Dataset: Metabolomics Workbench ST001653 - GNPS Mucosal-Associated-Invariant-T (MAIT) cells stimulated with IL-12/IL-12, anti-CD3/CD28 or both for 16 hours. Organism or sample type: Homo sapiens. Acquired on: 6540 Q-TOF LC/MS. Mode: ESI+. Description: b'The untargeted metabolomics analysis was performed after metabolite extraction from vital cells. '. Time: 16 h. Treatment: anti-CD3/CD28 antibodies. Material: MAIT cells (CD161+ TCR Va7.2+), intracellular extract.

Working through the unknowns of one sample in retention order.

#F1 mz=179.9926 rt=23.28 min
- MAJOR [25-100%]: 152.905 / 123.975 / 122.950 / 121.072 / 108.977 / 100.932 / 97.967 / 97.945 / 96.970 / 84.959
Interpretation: Likely inorganic or metal-containing ion. (p = 0.65)

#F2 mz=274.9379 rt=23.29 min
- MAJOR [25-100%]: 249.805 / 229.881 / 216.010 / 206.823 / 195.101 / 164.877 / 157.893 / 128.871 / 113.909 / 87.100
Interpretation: Likely inorganic or metal-containing ion. (p = 0.65)

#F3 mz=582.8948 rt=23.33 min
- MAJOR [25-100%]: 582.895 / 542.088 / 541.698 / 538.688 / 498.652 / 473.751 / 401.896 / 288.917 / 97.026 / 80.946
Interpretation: Likely inorganic or metal-containing ion. (p = 0.65)

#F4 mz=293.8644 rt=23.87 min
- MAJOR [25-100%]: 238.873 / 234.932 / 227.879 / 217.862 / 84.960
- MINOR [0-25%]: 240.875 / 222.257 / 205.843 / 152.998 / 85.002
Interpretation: Likely inorganic or metal-containing ion. (p = 0.65)
